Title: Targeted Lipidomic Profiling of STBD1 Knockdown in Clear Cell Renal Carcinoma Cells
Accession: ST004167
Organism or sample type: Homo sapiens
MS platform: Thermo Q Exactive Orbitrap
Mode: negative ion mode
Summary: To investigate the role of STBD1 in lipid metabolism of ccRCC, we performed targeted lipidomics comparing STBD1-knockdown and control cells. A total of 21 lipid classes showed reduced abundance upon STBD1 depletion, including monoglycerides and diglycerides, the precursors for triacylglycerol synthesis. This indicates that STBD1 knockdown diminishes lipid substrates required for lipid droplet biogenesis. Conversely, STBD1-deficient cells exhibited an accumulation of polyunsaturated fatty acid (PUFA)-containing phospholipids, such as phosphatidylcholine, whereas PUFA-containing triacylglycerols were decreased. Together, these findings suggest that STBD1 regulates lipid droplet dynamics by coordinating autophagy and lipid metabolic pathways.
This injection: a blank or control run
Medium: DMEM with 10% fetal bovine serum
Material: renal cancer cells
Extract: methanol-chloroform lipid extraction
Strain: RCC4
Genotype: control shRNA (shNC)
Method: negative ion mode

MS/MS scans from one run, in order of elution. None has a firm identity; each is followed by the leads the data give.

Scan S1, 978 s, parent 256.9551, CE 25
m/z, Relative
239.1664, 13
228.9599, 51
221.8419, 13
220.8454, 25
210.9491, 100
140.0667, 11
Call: Reads as inorganic or metal-containing ion. Estimated probability 0.80. The spectrum may be mixed.

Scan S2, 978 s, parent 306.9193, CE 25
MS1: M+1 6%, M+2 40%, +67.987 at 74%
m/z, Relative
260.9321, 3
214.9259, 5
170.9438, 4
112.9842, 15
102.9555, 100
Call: Reads as inorganic or metal-containing ion. Estimated probability 0.80.

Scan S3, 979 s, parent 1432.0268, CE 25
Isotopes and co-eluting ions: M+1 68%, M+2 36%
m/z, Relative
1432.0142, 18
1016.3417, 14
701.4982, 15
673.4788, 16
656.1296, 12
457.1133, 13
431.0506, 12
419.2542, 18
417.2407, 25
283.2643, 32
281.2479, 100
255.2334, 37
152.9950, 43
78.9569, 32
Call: Tentative composition C79H149O17P2-. This scan alone may not settle the call. Estimated probability 0.70.
Peak assignments: m/z 1432.0142 C79H149O17P2- precursor; m/z 417.2407 C21H38O6P-; m/z 283.2643 C18H35O2-; m/z 281.2479 C18H33O2-; m/z 255.2334 C16H31O2-; m/z 152.9950 C3H6O5P-

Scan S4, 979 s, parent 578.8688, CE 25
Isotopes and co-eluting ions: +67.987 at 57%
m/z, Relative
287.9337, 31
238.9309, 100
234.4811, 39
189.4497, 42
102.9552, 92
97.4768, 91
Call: Reads as salt cluster ion (C8H8O16ClNa8-). This scan alone may not settle the call. Estimated probability 0.72.

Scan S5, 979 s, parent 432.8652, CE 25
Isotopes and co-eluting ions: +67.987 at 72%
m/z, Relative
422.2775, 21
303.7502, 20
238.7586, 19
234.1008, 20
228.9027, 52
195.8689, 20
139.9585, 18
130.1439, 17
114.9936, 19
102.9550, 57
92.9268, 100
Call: Reads as inorganic or metal-containing ion. Estimated probability 0.65.

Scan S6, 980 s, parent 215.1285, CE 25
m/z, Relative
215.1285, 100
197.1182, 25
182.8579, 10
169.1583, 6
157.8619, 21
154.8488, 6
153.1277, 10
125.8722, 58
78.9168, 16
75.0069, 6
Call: Tentative composition C11H19O4-. This scan alone may not settle the call. The spectrum may be mixed.

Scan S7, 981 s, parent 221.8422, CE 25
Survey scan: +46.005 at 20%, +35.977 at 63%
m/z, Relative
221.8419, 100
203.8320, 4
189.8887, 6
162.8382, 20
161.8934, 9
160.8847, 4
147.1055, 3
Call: Reads as inorganic or metal-containing ion. Estimated probability 0.80.

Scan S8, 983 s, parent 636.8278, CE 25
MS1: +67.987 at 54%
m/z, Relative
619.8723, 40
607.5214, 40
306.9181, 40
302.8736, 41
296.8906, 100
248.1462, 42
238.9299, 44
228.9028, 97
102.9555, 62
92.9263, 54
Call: Reads as inorganic or metal-containing ion. Estimated probability 0.80.

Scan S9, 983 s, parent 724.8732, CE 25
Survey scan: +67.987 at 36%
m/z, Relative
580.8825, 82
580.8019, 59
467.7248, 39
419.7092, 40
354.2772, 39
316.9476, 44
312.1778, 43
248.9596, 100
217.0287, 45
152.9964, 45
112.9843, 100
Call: Reads as salt cluster ion (C11H7O18F6Na8-). This scan alone may not settle the call. Estimated probability 0.85.

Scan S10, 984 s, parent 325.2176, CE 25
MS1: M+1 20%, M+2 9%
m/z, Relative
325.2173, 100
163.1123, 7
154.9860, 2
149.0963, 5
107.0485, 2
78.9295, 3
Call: Tentative composition C22H29O2-. Estimated probability 0.90.
Peak assignments: m/z 325.2173 C22H29O2- precursor; m/z 163.1123 C11H15O- (C11H14O lost); m/z 149.0963 C10H13O- (C12H16O lost)

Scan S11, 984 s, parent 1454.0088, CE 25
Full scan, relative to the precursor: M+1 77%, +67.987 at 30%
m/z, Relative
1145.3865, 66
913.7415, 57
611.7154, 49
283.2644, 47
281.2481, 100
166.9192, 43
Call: Tentative composition C79H148NaO17P2-. This ion alone may not settle the call. Some main peaks are unassigned, so the spectrum may be mixed.

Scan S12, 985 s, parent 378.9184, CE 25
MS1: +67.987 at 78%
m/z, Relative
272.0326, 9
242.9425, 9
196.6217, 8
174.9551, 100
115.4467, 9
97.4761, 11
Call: Reads as inorganic or metal-containing ion. This scan alone may not settle the call. Estimated probability 0.78.

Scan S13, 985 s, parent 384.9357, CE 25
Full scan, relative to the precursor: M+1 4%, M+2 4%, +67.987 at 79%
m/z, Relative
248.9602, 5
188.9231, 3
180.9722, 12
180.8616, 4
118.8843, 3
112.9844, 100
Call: Reads as salt cluster ion (C6O6F9Na2-). Estimated probability 0.96.

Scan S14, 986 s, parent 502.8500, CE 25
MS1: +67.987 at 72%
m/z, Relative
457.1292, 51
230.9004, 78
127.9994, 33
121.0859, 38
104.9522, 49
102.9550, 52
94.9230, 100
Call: Reads as inorganic or metal-containing ion. Estimated probability 0.80.

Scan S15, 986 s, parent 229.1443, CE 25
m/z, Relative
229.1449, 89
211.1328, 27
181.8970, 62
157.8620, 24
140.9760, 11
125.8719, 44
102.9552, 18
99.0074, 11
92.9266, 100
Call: Tentative composition C12H21O4-. This spectrum alone may not be enough to confirm it. Some main peaks are unassigned, so the spectrum may be mixed. The spectrum may be mixed.

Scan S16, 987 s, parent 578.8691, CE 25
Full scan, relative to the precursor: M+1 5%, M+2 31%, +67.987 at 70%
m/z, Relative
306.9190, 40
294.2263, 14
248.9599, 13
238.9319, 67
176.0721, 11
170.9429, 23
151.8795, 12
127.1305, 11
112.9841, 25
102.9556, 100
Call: Reads as inorganic or metal-containing ion. Estimated probability 0.80.

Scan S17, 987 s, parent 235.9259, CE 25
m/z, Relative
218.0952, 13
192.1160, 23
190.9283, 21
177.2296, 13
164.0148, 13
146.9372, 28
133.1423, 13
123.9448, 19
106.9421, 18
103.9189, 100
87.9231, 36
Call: Reads as inorganic or metal-containing ion. Estimated probability 0.80.

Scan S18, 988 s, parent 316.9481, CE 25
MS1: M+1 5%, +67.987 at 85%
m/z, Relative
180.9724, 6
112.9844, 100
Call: Reads as inorganic or metal-containing ion. Estimated probability 0.65.

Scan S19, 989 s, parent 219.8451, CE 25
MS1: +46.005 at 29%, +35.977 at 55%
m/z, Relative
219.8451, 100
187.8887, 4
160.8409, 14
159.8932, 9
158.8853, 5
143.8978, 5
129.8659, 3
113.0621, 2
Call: Reads as inorganic or metal-containing ion. Estimated probability 0.80.

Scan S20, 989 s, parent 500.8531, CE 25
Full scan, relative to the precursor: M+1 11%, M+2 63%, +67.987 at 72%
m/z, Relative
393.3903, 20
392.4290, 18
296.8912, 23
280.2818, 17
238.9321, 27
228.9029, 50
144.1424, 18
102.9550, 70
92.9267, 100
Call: Reads as inorganic or metal-containing ion. Estimated probability 0.80.

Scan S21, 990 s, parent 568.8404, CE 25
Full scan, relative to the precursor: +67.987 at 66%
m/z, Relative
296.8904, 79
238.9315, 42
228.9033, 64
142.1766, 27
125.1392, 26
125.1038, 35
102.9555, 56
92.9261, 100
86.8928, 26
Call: Reads as inorganic or metal-containing ion. Estimated probability 0.80.

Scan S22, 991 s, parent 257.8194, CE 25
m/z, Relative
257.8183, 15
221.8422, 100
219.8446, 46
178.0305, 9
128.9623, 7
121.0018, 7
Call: Reads as inorganic or metal-containing ion. Estimated probability 0.65.

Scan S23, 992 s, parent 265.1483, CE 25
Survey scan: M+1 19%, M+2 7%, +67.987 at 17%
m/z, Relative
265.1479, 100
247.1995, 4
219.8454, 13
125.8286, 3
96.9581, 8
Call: Reads as inorganic or metal-containing ion. This scan alone may not settle the call. Estimated probability 0.78.

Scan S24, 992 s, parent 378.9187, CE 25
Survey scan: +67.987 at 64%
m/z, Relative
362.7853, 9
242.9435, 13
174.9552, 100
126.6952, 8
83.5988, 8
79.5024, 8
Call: Reads as inorganic or metal-containing ion. This scan alone may not settle the call. Estimated probability 0.78.

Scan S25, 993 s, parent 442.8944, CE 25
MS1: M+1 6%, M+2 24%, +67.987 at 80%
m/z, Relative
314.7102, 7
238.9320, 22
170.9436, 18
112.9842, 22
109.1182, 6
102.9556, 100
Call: Reads as inorganic or metal-containing ion. Estimated probability 0.80.
